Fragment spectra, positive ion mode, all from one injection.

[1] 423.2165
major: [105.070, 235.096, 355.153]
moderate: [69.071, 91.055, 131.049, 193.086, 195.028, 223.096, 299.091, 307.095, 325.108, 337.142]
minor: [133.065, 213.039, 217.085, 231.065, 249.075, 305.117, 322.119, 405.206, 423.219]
Ion formula C26H31O5+; adduct and structure open. This ion alone may not settle the call. It comes off at 4.9 min.

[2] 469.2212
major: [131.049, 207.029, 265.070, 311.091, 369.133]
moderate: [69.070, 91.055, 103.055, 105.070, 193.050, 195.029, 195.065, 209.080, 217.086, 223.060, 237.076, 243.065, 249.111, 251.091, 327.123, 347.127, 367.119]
Small ions: 105.070 C8H9+, 103.055 C8H7+, 91.055 C7H7+, 69.070 C5H9+. No confident formula. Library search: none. It comes off at 4.9 min.

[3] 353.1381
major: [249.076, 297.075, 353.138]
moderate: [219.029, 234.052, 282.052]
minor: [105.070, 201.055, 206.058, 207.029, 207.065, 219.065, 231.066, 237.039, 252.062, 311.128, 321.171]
Likely formula C21H20O5 ([M+H]+, ion C21H21O5+). It comes off at 4.9 min.

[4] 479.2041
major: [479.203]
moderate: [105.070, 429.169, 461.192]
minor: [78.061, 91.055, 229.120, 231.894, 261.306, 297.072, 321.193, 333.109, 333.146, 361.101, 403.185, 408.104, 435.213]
Tentative composition C26H32NaO7+. This ion alone may not settle the call. It comes off at 4.9 min.

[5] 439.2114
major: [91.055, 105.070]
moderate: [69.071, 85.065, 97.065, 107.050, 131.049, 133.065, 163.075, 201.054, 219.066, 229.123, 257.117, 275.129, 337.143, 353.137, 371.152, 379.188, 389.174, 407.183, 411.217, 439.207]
Likely formula C26H30O6 ([M+H]+, ion C26H31O6+). (p = 0.82). It comes off at 5.0 min.
Annotated peaks: m/z 411.217 C25H31O5+ (loss of CO); m/z 275.129 C16H19O4+ (loss of C10H12O2); m/z 229.123 C15H17O2+; m/z 219.066 C12H11O4+; m/z 163.075 C10H11O2+; m/z 133.065 C9H9O+; m/z 131.049 C9H7O+; m/z 107.050 C7H7O+; m/z 105.070 C8H9+; m/z 97.065 C6H9O+; m/z 91.055 C7H7+; m/z 85.065 C5H9O+; m/z 69.071 C5H9+

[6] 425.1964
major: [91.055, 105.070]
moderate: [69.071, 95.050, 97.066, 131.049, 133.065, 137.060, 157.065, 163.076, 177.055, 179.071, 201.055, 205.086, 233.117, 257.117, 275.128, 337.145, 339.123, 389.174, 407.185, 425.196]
Likely formula C25H28O6 ([M+H]+, ion C25H29O6+). (p = 0.83). It comes off at 5.0 min.
Annotated peaks: m/z 425.196 C25H29O6+ (precursor); m/z 339.123 C20H19O5+ (loss of C5H10O); m/z 337.145 C21H21O4+ (loss of C4H8O2); m/z 275.128 C16H19O4+ (loss of C9H10O2); m/z 257.117 C16H17O3+ (loss of C9H12O3); m/z 201.055 C12H9O3+; m/z 179.071 C10H11O3+; m/z 177.055 C10H9O3+; m/z 163.076 C10H11O2+; m/z 157.065 C11H9O+; m/z 137.060 C8H9O2+; m/z 133.065 C9H9O+; m/z 131.049 C9H7O+; m/z 105.070 C8H9+; m/z 97.066 C6H9O+; m/z 95.050 C6H7O+; m/z 91.055 C7H7+; m/z 69.071 C5H9+

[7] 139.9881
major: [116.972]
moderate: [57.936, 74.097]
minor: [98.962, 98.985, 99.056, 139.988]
Reads as inorganic or metal-containing ion. This scan alone may not settle the call. (p = 0.74). It comes off at 5.0 min.

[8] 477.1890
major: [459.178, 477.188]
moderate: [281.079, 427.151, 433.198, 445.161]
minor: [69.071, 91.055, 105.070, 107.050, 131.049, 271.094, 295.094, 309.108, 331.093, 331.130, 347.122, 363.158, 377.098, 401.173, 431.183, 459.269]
Ion formula C26H30NaO7+; adduct and structure open. This ion alone may not settle the call. It comes off at 5.0 min.

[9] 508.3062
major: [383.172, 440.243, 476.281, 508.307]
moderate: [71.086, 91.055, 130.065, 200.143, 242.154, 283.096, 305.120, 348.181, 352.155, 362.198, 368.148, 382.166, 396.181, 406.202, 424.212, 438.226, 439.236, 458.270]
Tentative composition C31H42NO5+. This scan alone may not settle the call. (p = 0.77). It comes off at 5.0 min.
Annotated peaks: m/z 508.307 C31H42NO5+ (precursor); m/z 476.281 C30H38NO4+ (loss of CH4O); m/z 458.270 C30H36NO3+ (loss of CH6O2); m/z 440.243 C26H34NO5+ (loss of C5H8); m/z 439.236 C26H33NO5+•; m/z 424.212 C25H30NO5+ (loss of C6H12); m/z 406.202 C25H28NO4+ (loss of C6H14O); m/z 396.181 C23H26NO5+ (loss of C8H16); m/z 382.166 C22H24NO5+ (loss of C9H18); m/z 362.198 C20H28NO5+ (loss of C11H14); m/z 352.155 C21H22NO4+ (loss of C10H20O); m/z 348.181 C19H26NO5+ (loss of C12H16); m/z 283.096 C17H15O4+; m/z 242.154 C16H20NO+; m/z 200.143 C14H18N+; m/z 130.065 C9H8N+; m/z 91.055 C7H7+; m/z 71.086 C5H11+

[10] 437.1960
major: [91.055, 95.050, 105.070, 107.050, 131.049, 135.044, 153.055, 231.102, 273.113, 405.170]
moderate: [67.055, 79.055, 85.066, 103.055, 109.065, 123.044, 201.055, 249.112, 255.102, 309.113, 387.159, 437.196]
Tentative composition C26H29O6+. (p = 0.72). It comes off at 5.0 min.
Annotated peaks: m/z 437.196 C26H29O6+ (precursor); m/z 405.170 C25H25O5+ (loss of CH4O); m/z 309.113 C19H17O4+ (loss of C7H12O2); m/z 273.113 C16H17O4+ (loss of C10H12O2); m/z 255.102 C16H15O3+ (loss of C10H14O3); m/z 249.112 C14H17O4+ (loss of C12H12O2); m/z 231.102 C14H15O3+; m/z 201.055 C12H9O3+; m/z 153.055 C8H9O3+; m/z 135.044 C8H7O2+; m/z 131.049 C9H7O+; m/z 123.044 C7H7O2+; m/z 109.065 C7H9O+; m/z 107.050 C7H7O+; m/z 105.070 C8H9+; m/z 103.055 C8H7+; m/z 95.050 C6H7O+; m/z 91.055 C7H7+; m/z 85.066 C5H9O+; m/z 79.055 C6H7+; m/z 67.055 C5H7+

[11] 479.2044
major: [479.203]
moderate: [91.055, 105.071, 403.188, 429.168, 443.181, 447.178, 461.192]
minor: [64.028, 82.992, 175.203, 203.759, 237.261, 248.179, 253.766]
Small ions: 105.071 C8H9+, 91.055 C7H7+. No confident formula. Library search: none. It comes off at 5.0 min.

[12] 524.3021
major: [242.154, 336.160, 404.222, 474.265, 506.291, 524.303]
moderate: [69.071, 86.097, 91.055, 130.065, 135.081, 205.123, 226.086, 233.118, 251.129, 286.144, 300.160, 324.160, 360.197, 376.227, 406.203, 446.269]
Tentative composition C31H42NO6+. (p = 0.84). It comes off at 5.0 min.
Annotated peaks: m/z 524.303 C31H42NO6+ (precursor); m/z 506.291 C31H40NO5+ (loss of H2O); m/z 474.265 C30H36NO4+ (loss of CH6O2); m/z 446.269 C29H36NO3+ (loss of C2H6O3); m/z 406.203 C25H28NO4+ (loss of C6H14O2); m/z 404.222 C23H32O6+•; m/z 376.227 C25H30NO2+ (loss of C6H12O4); m/z 360.197 C24H26NO2+ (loss of C7H16O4); m/z 336.160 C21H22NO3+ (loss of C10H20O3); m/z 324.160 C20H22NO3+; m/z 300.160 C18H22NO3+; m/z 286.144 C17H20NO3+; m/z 251.129 C14H19O4+; m/z 242.154 C16H20NO+; m/z 233.118 C14H17O3+; m/z 205.123 C13H17O2+; m/z 135.081 C9H11O+; m/z 130.065 C9H8N+; m/z 91.055 C7H7+; m/z 86.097 C5H12N+; m/z 69.071 C5H9+

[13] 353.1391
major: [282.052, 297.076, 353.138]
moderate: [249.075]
Likely formula C21H20O5 ([M+H]+, ion C21H21O5+). It comes off at 5.0 min.

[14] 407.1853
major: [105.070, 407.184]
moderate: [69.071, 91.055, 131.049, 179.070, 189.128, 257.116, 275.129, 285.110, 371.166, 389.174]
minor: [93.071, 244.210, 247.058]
Neutral losses: 2 H2O to 371.166. Small ions: 105.070 C8H9+, 91.055 C7H7+, 69.071 C5H9+. No confident formula. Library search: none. It comes off at 5.0 min.

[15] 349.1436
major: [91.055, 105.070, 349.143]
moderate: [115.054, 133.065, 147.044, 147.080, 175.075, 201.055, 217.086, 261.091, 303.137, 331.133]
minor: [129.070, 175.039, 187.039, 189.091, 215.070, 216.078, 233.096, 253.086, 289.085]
Likely formula C22H20O4 ([M+H]+, ion C22H21O4+). (p = 0.87). It comes off at 5.0 min.
Annotated peaks: m/z 349.143 C22H21O4+ (precursor); m/z 261.091 C18H13O2+ (loss of C4H8O2); m/z 201.055 C12H9O3+ (loss of C10H12O); m/z 175.075 C11H11O2+ (loss of C11H10O2); m/z 147.080 C10H11O+; m/z 147.044 C9H7O2+; m/z 133.065 C9H9O+; m/z 115.054 C9H7+; m/z 105.070 C8H9+; m/z 91.055 C7H7+

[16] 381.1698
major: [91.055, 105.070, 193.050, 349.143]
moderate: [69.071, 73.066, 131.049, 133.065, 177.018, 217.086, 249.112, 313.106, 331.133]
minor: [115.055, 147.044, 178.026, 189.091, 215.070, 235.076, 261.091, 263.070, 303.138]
Likely formula C23H24O5 ([M+H]+, ion C23H25O5+). (p = 0.77). It comes off at 5.0 min.
Annotated peaks: m/z 331.133 C22H19O3+ (loss of CH6O2); m/z 303.138 C21H19O2+ (loss of C2H6O3); m/z 249.112 C14H17O4+ (loss of C9H8O); m/z 217.086 C13H13O3+ (loss of C10H12O2); m/z 193.050 C10H9O4+ (loss of C13H16O); m/z 177.018 C9H5O4+; m/z 133.065 C9H9O+; m/z 131.049 C9H7O+; m/z 105.070 C8H9+; m/z 91.055 C7H7+; m/z 73.066 C4H9O+; m/z 69.071 C5H9+

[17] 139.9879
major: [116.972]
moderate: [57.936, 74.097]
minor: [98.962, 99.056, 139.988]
Reads as inorganic or metal-containing ion. This scan alone may not settle the call. (p = 0.78). It comes off at 5.0 min.

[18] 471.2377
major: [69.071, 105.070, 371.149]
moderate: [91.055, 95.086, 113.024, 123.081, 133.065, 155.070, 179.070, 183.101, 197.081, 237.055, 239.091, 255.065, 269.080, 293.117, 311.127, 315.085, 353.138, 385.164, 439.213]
Likely formula C27H34O7 ([M+H]+, ion C27H35O7+). (p = 0.97). It comes off at 5.0 min.
Annotated peaks: m/z 439.213 C26H31O6+ (loss of CH4O); m/z 237.055 C15H9O3+; m/z 183.101 C10H15O3+; m/z 179.070 C10H11O3+; m/z 155.070 C8H11O3+; m/z 133.065 C9H9O+; m/z 123.081 C8H11O+; m/z 113.024 C5H5O3+; m/z 105.070 C8H9+; m/z 95.086 C7H11+; m/z 91.055 C7H7+; m/z 69.071 C5H9+

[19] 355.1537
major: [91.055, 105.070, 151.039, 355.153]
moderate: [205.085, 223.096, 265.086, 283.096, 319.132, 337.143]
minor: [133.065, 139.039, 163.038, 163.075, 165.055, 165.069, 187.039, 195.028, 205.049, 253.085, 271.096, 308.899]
Small ions: 105.070 C8H9+, 91.055 C7H7+. Formula candidates: C15H24N4O4P+ 0.17. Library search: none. It comes off at 5.0 min.

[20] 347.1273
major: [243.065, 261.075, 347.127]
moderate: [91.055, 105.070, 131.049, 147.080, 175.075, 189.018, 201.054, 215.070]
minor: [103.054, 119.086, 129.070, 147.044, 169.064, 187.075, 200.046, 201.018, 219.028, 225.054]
Small ions: 105.070 C8H9+, 91.055 C7H7+. No confident formula. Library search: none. It comes off at 5.1 min.

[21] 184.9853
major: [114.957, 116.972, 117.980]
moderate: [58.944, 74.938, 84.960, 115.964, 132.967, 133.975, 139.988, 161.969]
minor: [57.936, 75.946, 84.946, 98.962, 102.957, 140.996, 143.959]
Reads as inorganic or metal-containing ion. (p = 0.80). It comes off at 5.1 min.

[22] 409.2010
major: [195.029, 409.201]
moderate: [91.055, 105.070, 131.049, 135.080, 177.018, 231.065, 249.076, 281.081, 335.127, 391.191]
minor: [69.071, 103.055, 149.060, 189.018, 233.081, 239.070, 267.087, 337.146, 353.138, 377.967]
Likely formula C25H28O5 ([M+H]+, ion C25H29O5+). (p = 0.83). It comes off at 5.1 min.
Ranked candidates for C25H28O5 [M+H]+: 15% CC(C)=CCc1c(O)c2c(c(C(=O)C=Cc3ccccc3)c1O)OC(C(C)(C)O)C2; 3% CC(C)=CCc1c2c(c(O)c3c1OC(c1ccccc1)CC3=O)CC(C(C)(C)O)O2 (in silico); 82% other
Annotated peaks: m/z 409.201 C25H29O5+ (precursor); m/z 391.191 C25H27O4+ (loss of H2O); m/z 337.146 C21H21O4+ (loss of C4H8O); m/z 249.076 C13H13O5+ (loss of C12H16); m/z 239.070 C15H11O3+ (loss of C10H18O2); m/z 233.081 C13H13O4+ (loss of C12H16O); m/z 231.065 C13H11O4+ (loss of C12H18O); m/z 195.029 C9H7O5+; m/z 149.060 C9H9O2+; m/z 135.080 C9H11O+; m/z 131.049 C9H7O+; m/z 105.070 C8H9+; m/z 103.055 C8H7+; m/z 91.055 C7H7+; m/z 69.071 C5H9+

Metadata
Sample origin: Secamone ligustrifolia
MS platform: Q Exactive
Extract: ethyl acetate (100%)
Method: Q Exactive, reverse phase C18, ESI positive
Material: leaves
Dataset: sdiv ecometabolomics toydataset
Keywords: ecometabolomics
Accession: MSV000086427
